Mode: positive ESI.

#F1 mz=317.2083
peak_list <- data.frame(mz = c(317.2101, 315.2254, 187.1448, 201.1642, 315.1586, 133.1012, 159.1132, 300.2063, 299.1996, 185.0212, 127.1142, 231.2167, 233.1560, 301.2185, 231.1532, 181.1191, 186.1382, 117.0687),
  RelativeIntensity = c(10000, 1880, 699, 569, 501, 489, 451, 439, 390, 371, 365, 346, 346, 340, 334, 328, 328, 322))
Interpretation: Ion formula C18H30NaO3+; adduct and structure open. Another ion of the same compound would help confirm this. Elutes at 340 s.
Peak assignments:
  317.2101 C18H30NaO3+ precursor
  299.1996 C18H28NaO2+ loss of H2O
  233.1560 C15H21O2+ loss of C3H9NaO
  201.1642 C15H21+
  181.1191 C9H18NaO2+
  133.1012 C10H13+

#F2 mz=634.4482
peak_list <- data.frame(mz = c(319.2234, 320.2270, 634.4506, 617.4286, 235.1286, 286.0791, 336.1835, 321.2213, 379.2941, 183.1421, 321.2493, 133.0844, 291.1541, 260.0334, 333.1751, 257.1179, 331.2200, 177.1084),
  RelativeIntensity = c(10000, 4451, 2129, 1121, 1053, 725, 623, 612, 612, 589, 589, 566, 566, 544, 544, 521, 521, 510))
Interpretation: Tentatively Nonoxynol-9, CCCCCCCCCc1ccc(OCCOCCOCCOCCOCCOCCOCCOCCOCCO)cc1 or a related isomer (C33H60O10, [M+NH4]+). This scan alone may not settle the call. Elutes at 376 s.
Structure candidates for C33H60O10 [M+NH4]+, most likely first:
  Nonoxynol-9, CCCCCCCCCc1ccc(OCCOCCOCCOCCOCCOCCOCCOCCOCCO)cc1 (39%)
  none of these (61%)
Peak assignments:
  634.4506 C33H64NO10+ precursor
  617.4286 C33H61O10+ loss of NH3
  336.1835 C18H26NO5+
  321.2213 C23H29O+
  319.2234 C20H31O3+
  286.0791 C8H16NO10+
  257.1179 C16H17O3+
  133.0844 C6H13O3+

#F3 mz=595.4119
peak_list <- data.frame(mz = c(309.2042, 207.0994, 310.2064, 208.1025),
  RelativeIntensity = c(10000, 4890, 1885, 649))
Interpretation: Ion formula probably C32H60NaO8+. Elutes at 301 s.

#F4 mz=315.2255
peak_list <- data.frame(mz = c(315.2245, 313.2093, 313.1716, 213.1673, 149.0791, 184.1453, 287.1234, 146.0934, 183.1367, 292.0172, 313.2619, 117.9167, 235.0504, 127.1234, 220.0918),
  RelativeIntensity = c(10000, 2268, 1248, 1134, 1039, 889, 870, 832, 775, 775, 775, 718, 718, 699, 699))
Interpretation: Ion formula probably C14H32N2NaO4+. Another ion of the same compound would help confirm this. Elutes at 434 s.

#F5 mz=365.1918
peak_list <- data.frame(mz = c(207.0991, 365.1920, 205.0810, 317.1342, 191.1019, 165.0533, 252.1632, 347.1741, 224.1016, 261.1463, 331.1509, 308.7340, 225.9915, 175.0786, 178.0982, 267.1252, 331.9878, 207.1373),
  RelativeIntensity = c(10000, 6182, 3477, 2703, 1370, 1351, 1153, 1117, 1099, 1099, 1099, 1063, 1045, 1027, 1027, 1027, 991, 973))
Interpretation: Ion formula probably C18H30NaO6+. This scan alone may not settle the call. Elutes at 194 s.
Peak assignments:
  365.1920 C18H30NaO6+ precursor
  267.1252 C14H19O5+ loss of C4H11NaO
  205.0810 C10H14NaO3+
  191.1019 C10H16NaO2+

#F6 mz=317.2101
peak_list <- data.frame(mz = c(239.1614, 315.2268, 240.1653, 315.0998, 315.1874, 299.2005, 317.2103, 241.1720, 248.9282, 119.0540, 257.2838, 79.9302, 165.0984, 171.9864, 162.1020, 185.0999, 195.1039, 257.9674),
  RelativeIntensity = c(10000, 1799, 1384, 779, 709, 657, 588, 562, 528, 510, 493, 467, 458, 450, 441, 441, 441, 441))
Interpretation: Ion formula probably C20H29O3+. This scan alone may not settle the call. Elutes at 234 s.
Peak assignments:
  317.2103 C20H29O3+ precursor
  299.2005 C20H27O2+ loss of H2O
  239.1614 C14H23O3+ loss of C6H6

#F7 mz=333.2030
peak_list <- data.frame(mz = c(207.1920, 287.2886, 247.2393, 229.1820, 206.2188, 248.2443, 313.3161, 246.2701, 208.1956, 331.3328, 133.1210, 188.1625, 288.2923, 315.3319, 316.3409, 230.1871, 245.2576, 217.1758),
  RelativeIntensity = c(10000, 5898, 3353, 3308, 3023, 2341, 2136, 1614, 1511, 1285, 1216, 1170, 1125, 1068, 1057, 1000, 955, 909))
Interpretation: Ion formula probably C18H30NaO4+. This scan alone may not settle the call. Elutes at 296 s.

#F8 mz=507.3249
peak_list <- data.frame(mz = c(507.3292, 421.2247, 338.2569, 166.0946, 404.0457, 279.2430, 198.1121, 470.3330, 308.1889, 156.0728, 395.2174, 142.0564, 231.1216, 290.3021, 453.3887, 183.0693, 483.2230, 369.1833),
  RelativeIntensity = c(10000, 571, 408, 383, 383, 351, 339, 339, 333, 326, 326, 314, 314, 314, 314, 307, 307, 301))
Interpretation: Ion formula probably C27H48NaO7+. Another ion of the same compound would help confirm this. Elutes at 383 s.

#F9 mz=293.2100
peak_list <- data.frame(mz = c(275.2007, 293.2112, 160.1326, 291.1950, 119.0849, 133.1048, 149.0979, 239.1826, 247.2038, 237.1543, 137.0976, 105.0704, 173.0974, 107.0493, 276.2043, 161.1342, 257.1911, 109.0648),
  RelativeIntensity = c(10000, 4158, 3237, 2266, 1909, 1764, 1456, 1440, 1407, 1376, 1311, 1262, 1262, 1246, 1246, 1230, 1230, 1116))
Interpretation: Ion formula probably C18H29O3+. Elutes at 303 s.
Peak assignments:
  293.2112 C18H29O3+ precursor
  275.2007 C18H27O2+ loss of H2O
  257.1911 C18H25O+ loss of 2 H2O
  247.2038 C17H27O+ loss of CH2O2
  149.0979 C10H13O+
  137.0976 C9H13O+
  119.0849 C9H11+
  109.0648 C7H9O+
  107.0493 C7H7O+
  105.0704 C8H9+

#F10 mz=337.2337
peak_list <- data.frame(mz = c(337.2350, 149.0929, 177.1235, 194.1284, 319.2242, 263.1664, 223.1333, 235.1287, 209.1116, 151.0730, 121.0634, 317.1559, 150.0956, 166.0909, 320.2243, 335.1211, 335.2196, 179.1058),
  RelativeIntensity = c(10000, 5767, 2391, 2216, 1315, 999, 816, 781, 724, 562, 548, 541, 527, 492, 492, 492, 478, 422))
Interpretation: Ion formula probably C18H34NaO4+. This scan alone may not settle the call. Elutes at 369 s.
Peak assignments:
  337.2350 C18H34NaO4+ precursor
  319.2242 C18H32NaO3+ loss of H2O
  235.1287 C12H20NaO3+
  177.1235 C10H18NaO+
  151.0730 C7H12NaO2+
  149.0929 C8H14NaO+

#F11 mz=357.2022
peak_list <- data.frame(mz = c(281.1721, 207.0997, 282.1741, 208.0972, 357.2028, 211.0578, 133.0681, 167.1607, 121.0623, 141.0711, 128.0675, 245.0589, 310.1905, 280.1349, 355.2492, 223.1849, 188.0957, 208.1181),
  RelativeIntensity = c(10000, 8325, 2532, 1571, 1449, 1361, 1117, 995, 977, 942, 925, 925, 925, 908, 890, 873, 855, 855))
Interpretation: Ion formula probably C20H30NaO4+. This scan alone may not settle the call. Elutes at 226 s.
Peak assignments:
  141.0711 C11H9+
  121.0623 C6H10NaO+

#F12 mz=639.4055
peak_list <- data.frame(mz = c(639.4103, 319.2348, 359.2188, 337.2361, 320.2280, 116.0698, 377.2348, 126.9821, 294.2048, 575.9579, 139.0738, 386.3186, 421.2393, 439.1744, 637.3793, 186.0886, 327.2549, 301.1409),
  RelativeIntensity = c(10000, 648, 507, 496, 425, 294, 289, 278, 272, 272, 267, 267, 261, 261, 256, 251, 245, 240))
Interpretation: Ion formula probably C33H60NaO10+. Another ion of the same compound would help confirm this. Elutes at 376 s.

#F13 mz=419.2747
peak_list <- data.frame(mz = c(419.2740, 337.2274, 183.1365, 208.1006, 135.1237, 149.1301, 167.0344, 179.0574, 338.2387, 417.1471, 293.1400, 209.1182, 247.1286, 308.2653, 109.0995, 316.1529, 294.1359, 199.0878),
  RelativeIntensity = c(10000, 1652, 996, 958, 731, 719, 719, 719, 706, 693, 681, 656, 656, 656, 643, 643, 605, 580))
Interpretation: Ion formula probably C23H40NaO5+. Another ion of the same compound would help confirm this. Elutes at 386 s.

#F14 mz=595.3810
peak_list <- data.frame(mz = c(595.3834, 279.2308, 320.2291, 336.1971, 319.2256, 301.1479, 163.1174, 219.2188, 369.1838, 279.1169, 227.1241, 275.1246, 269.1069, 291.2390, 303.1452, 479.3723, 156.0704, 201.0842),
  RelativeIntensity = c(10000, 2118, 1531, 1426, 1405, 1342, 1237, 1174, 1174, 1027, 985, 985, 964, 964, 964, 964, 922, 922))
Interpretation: Ion formula probably C31H56NaO9+. Another ion of the same compound would help confirm this. Elutes at 374 s.
Peak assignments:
  595.3834 C31H56NaO9+ precursor
  369.1838 C17H30NaO7+
  303.1452 C14H23O7+
  301.1479 C11H25O9+
  227.1241 C10H20NaO4+

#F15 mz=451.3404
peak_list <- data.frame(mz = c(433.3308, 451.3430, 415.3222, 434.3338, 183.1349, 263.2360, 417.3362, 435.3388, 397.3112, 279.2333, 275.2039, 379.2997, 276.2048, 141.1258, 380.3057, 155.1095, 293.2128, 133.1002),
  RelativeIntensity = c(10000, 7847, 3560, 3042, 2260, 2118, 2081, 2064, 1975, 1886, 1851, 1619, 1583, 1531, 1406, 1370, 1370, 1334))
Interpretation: Ion formula probably C27H47O5+. Elutes at 385 s.
Peak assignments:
  451.3430 C27H47O5+ precursor
  433.3308 C27H45O4+ loss of H2O
  415.3222 C27H43O3+ loss of 2 H2O
  397.3112 C27H41O2+ loss of 3 H2O
  379.2997 C27H39O+ loss of H8O4
  293.2128 C18H29O3+
  279.2333 C18H31O2+
  263.2360 C18H31O+
  141.1258 C9H17O+
  133.1002 C10H13+

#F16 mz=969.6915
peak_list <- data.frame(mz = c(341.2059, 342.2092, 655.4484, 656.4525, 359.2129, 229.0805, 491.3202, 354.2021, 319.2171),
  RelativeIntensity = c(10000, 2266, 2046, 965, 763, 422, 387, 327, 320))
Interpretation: Ion formula probably C54H97O14+. Another ion of the same compound would help confirm this. Some main peaks are unassigned, so the spectrum may be mixed. Elutes at 388 s.

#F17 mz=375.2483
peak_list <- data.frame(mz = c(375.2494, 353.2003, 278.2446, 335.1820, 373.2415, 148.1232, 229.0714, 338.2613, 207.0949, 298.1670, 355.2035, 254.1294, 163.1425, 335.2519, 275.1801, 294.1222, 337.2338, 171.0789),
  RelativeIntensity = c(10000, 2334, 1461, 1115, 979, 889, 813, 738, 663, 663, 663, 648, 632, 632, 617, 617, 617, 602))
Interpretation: Ion formula probably C21H36NaO4+. Another ion of the same compound would help confirm this. Elutes at 387 s.

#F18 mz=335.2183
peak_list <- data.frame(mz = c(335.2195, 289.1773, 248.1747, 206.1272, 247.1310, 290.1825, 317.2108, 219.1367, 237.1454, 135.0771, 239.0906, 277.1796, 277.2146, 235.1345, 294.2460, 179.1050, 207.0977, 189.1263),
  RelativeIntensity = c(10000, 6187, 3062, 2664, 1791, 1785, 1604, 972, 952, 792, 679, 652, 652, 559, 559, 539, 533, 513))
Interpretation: Likely formula C18H32O4 ([M+Na]+, ion C18H32NaO4+). This scan alone may not settle the call. Elutes at 339 s.
Peak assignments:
  335.2195 C18H32NaO4+ precursor
  317.2108 C18H30NaO3+ loss of H2O
  289.1773 C16H26NaO3+ loss of C2H6O
  247.1310 C13H20NaO3+ loss of C5H12O
  237.1454 C12H22NaO3+ loss of C6H10O
  219.1367 C12H20NaO2+
  207.0977 C10H16NaO3+
  189.1263 C11H18NaO+
  135.0771 C7H12NaO+

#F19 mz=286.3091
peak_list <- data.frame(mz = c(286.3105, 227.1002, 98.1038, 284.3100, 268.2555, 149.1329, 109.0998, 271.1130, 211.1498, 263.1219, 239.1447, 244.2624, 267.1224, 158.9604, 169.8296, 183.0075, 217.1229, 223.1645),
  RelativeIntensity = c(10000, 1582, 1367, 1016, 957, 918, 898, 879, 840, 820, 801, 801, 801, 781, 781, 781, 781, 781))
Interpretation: Ion formula probably C18H40NO+. This scan alone may not settle the call. Elutes at 369 s.

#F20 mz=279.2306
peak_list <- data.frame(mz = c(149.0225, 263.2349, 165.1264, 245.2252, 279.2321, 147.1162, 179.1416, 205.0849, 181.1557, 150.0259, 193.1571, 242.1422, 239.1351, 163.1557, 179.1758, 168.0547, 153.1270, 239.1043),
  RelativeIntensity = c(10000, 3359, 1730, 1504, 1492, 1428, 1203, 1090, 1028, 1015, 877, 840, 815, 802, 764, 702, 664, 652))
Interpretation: Ion formula probably C18H31O2+. This scan alone may not settle the call. Some main peaks are unassigned, so the spectrum may be mixed. Elutes at 370 s.

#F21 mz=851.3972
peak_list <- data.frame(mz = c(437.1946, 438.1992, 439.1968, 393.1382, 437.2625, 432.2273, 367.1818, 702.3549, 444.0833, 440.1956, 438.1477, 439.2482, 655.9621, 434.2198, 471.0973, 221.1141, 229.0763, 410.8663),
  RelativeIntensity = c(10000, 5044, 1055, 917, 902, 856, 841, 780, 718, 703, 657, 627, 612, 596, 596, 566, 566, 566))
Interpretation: Ion formula probably C48H60NaO12+. This scan alone may not settle the call. Elutes at 227 s.
Peak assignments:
  471.0973 C23H19O11+
  437.2625 C26H38NaO4+
  221.1141 C11H18NaO3+

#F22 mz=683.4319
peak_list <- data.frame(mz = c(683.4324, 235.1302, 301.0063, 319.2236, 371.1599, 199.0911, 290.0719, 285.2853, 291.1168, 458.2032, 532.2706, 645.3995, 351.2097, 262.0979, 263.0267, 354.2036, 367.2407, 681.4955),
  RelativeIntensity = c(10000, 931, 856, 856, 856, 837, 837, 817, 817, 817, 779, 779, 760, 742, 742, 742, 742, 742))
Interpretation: Ion formula probably C35H64NaO11+. Another ion of the same compound would help confirm this. Elutes at 369 s.

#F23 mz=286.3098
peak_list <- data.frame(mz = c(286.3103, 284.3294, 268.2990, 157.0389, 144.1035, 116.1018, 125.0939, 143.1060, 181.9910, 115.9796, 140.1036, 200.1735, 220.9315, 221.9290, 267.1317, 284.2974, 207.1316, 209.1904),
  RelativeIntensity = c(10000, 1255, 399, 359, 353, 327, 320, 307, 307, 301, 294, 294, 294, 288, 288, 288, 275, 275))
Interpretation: Ion formula probably C18H40NO+. This scan alone may not settle the call. Elutes at 431 s.

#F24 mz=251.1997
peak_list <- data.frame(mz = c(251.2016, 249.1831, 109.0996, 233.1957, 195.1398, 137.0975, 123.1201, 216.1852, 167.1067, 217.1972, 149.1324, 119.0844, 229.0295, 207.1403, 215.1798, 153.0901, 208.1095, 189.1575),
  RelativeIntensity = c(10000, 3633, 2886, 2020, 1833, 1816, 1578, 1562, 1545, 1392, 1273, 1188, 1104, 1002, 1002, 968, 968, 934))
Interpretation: Ion formula probably C16H27O2+. Elutes at 255 s.

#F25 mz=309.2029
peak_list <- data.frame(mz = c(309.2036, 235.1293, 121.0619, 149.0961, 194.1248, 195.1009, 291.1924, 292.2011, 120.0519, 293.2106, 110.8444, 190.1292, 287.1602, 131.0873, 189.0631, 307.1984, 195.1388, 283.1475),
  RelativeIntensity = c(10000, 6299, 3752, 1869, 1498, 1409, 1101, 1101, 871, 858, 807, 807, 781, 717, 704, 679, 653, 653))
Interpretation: Likely formula C16H30O4 ([M+Na]+, ion C16H30NaO4+). This scan alone may not settle the call. Elutes at 279 s.
Peak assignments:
  309.2036 C16H30NaO4+ precursor
  291.1924 C16H28NaO3+ loss of H2O
  235.1293 C12H20NaO3+ loss of C4H10O
  195.1388 C12H19O2+
  195.1009 C9H16NaO3+
  149.0961 C10H13O+
  131.0873 C10H11+
  121.0619 C6H10NaO+

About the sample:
Organism: Cyanobacteria
MS platform: maXis
Study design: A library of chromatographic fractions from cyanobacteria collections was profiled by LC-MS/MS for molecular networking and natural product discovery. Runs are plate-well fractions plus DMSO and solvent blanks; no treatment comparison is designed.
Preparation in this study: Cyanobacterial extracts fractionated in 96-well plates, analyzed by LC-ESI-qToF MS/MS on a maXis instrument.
Method: LC-ESI-qToF MS/MS, maXis
Project: Cyanobacteria
Accession: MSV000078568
